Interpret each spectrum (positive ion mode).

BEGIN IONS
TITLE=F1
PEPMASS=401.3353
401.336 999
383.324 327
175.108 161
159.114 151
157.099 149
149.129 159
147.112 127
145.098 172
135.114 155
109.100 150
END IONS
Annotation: Neutral losses: H2O to 383.324. Tentative composition C22H45N2O4+. The call may need more than this one scan. It comes off at 9.6 min.
Possible structures for C22H44N2O4 [M+H]+ (probability): CCCCCCCCCCCCCCCC(=O)NCCN(CCO)CC(=O)O: 0.24 | other: 0.76

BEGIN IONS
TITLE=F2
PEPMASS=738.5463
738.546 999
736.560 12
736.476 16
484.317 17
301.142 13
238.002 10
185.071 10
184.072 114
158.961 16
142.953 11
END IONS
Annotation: A weak lead: PC O-34:5, C42H76NO7P, [M+H]+. This scan alone may not settle the call. It comes off at 11.1 min.

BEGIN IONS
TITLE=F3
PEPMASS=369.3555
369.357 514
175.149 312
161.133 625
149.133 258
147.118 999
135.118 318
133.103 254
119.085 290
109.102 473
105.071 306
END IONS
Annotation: By mass alone: 119.085 C9H11+, 109.102 C8H13+. Formula: undetermined. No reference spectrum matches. It comes off at 12.1 min.

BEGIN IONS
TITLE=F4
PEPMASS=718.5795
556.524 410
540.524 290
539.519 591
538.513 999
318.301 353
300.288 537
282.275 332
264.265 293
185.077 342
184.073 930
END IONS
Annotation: Neutral losses: C6H10O5 to 556.524, C6H12O6 to 538.513. Formula: undetermined. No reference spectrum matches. It comes off at 10.8 min.

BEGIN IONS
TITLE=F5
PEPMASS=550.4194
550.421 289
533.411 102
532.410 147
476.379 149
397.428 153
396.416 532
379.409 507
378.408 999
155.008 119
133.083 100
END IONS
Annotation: Neutral losses: H2O to 532.410. Tentative composition C29H61NO6P+. It comes off at 9.9 min.

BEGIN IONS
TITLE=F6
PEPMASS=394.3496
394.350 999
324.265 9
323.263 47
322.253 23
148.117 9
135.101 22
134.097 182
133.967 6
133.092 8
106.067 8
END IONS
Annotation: Candidate ion formulas, none certain: C25H48NS+ (70% of fragment height). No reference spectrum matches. It comes off at 12.3 min.

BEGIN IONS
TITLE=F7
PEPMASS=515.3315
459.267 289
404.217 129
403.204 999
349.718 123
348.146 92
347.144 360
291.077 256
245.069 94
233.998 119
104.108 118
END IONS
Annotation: Neutral losses: C4H8 to 459.267. Tentative composition C31H48O4P+. This scan alone may not settle the call. It comes off at 11.1 min.

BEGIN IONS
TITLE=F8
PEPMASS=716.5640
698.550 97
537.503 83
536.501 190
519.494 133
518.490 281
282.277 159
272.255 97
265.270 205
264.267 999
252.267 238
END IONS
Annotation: Neutral losses: C6H12O6 to 536.501. A weak lead: HexCer 34:1;O3, C40H77NO9, [M+H]+. It comes off at 11.0 min.

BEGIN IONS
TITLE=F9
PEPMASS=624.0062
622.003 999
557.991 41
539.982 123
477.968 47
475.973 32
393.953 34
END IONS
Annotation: Likely inorganic or metal-containing ion. It comes off at 9.7 min.

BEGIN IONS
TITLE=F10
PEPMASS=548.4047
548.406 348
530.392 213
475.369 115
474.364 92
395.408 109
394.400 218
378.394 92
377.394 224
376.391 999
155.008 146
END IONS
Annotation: Neutral losses: H2O to 530.392. Probably LPE O-24:2, C29H58NO6P, as [M+H]+. This scan alone may not settle the call. It comes off at 9.0 min.

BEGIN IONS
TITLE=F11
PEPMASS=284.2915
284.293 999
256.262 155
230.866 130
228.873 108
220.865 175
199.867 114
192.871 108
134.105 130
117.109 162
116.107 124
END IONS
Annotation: Tentative composition C18H38NO+. This scan alone may not settle the call. It comes off at 8.9 min.

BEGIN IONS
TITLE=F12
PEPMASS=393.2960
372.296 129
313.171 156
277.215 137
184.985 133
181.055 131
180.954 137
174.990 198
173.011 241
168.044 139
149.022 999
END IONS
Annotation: Formula: undetermined. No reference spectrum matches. It comes off at 11.1 min.

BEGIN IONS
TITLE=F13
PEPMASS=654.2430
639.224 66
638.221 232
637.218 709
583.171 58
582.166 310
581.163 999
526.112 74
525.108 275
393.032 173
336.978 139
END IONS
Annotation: Neutral losses: NH3 to 637.218. Candidate ion formulas, none certain: C31H39F3N3O7S+ (100% of fragment height); C30H38F2N3O11+ (100% of fragment height). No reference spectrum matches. It comes off at 9.7 min.

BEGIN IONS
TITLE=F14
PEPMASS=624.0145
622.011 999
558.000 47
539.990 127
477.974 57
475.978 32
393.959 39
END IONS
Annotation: Likely inorganic or metal-containing ion. It comes off at 9.8 min.

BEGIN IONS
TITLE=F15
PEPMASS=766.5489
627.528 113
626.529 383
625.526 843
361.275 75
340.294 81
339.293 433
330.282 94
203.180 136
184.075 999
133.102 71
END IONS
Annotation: Neutral losses: C2H8NO4P to 625.526. Tentative composition C40H81NO10P+. This scan alone may not settle the call. It comes off at 12.1 min.

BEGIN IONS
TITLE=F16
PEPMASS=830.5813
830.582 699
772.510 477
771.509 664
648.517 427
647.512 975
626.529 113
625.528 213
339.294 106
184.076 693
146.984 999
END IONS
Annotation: Neutral losses: C3H9N to 771.509. Formula: undetermined. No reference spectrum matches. It comes off at 12.3 min.

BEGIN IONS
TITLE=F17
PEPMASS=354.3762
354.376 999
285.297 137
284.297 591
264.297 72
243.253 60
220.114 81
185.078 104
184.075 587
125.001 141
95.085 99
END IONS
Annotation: By mass alone: 95.085 C7H11+. Formula: undetermined. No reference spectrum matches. It comes off at 11.4 min.

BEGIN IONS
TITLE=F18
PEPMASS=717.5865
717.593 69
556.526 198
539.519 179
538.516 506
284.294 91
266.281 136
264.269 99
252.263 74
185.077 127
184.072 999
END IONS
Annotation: Probably SM 35:1;O2, C40H81N2O6P, as [M+H]+. It comes off at 11.3 min.

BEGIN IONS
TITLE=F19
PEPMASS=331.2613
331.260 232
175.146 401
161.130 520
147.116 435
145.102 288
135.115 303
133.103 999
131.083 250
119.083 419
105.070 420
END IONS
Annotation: Composition C22H35O2+; not identified further. Some main peaks are unassigned, so the spectrum may be mixed. It comes off at 8.9 min.

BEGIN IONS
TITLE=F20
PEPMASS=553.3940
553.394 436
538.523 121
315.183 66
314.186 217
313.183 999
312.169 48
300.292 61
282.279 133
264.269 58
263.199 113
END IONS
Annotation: Tentative composition C30H58NaO5S+. It comes off at 12.3 min.
Possible structures for C30H58O5S [M+Na]+ (probability): Didodecyl 3,3'-sulphinylbispropionate, CCCCCCCCCCCCOC(=O)CC[S+]([O-])CCC(=O)OCCCCCCCCCCCC: 0.26 | other: 0.74

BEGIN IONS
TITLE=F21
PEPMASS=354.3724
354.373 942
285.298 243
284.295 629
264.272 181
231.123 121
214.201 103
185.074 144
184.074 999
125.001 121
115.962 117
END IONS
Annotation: Candidate ion formulas, none certain: C23H48NO+ (24% of fragment height). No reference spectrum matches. It comes off at 11.4 min.

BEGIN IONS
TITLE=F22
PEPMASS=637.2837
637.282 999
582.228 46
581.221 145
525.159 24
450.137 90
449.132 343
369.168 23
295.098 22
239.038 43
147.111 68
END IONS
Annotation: Neutral losses: C4H8 to 581.221. By mass alone: 147.111 C6H15N2O2+. Formula: undetermined. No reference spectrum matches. It comes off at 10.7 min.

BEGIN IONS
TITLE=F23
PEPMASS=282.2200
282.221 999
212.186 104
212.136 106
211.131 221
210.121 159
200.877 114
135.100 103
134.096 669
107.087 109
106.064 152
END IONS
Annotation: Tentative composition C20H28N+. This scan alone may not settle the call. It comes off at 9.3 min.

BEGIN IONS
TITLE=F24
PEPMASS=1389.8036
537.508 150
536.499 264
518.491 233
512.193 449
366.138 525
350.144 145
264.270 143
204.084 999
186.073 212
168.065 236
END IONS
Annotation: [M+H]+ of C66H120N2O28; a weak lead is Fuc-GA1 t18:0/16:1, CCCCCCC=CCCCCCCCC(=O)NC(COC1OC(CO)C(OC2OC(CO)C(OC3OC(CO)C(O)C(OC4OC(CO)C(O)C(O)C4OC4OC(C)C(O)C(O)C4O)C3NC(C)=O)C(O)C2O)C(O)C1O)C(O)C(O)CCCCCCCCCCCCCC or something close to it. This scan alone may not settle the call. It comes off at 9.3 min.
Possible structures for C66H120N2O28 [M+H]+ (probability): Fuc-GA1 t18:0/16:1, CCCCCCC=CCCCCCCCC(=O)NC(COC1OC(CO)C(OC2OC(CO)C(OC3OC(CO)C(O)C(OC4OC(CO)C(O)C(O)C4OC4OC(C)C(O)C(O)C4O)C3NC(C)=O)C(O)C2O)C(O)C1O)C(O)C(O)CCCCCCCCCCCCCC: 0.12 | other: 0.88

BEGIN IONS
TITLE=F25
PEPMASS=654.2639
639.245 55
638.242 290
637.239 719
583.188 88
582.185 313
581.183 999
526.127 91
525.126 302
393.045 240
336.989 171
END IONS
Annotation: Neutral losses: NH3 to 637.239. Candidate ion formulas, none certain: C26H44N3O16+ (98% of fragment height); C31H39F3N3O9+ (98% of fragment height). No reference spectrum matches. It comes off at 9.7 min.

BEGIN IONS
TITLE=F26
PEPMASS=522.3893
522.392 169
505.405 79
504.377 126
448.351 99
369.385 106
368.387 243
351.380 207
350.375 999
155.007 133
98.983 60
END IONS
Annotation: Neutral losses: H2O to 504.377. Probably LPE O-22:1, C27H56NO6P, as [M+H]+. This scan alone may not settle the call. It comes off at 8.9 min.

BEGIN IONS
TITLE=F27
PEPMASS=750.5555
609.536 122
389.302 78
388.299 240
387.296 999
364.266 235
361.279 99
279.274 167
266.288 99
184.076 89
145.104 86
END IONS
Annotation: Neutral losses: C2H8NO4P to 609.536. Formula: undetermined. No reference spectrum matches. It comes off at 12.3 min.

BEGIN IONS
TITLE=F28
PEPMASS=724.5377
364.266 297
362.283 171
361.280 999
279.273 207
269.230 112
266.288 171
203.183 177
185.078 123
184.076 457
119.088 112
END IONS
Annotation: Formula: undetermined. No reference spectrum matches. It comes off at 12.2 min.

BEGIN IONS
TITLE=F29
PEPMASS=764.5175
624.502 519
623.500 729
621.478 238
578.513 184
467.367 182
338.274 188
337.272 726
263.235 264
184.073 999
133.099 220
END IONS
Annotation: Neutral losses: C2H8NO4P to 623.500. Tentative composition C43H75NO8P+. Likely class: Glycerophospholipids. It comes off at 11.5 min.

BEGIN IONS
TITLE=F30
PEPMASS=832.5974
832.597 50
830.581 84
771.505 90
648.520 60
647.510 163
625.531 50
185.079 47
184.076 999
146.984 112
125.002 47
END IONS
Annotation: A weak lead: PS 39:1, C45H86NO10P, [M+H]+. This scan alone may not settle the call. It comes off at 12.2 min.

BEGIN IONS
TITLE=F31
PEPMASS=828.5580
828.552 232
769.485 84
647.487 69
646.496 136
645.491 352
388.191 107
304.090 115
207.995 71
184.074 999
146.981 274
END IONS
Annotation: Likely formula C48H78NO8P ([M+H]+, ion C48H79NO8P+). This scan alone may not settle the call. It comes off at 11.7 min.

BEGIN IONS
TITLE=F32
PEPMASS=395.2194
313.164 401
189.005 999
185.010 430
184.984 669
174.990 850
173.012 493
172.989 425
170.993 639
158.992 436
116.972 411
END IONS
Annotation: Likely metal adduct ion. This scan alone may not settle the call. It comes off at 9.1 min.

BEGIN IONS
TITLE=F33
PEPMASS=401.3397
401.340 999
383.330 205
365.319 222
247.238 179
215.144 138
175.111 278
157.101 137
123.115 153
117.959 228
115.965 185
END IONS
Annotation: Neutral losses: H2O to 383.330, 2 H2O to 365.319. Composition C27H45O2+; not identified further. It comes off at 9.6 min.

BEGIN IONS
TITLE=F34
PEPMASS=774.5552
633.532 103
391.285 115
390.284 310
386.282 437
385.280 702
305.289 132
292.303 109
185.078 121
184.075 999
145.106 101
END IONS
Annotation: Neutral losses: C2H8NO4P to 633.532. Tentative composition C42H81NO9P+. This scan alone may not settle the call. It comes off at 12.2 min.

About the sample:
Species: Homo sapiens
Mass spectrometer: maXis
Method: organic extract, maXis
Material: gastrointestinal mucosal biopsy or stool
Project: Human dataset
Keywords: Human, Gastrointestinal tract
Accession: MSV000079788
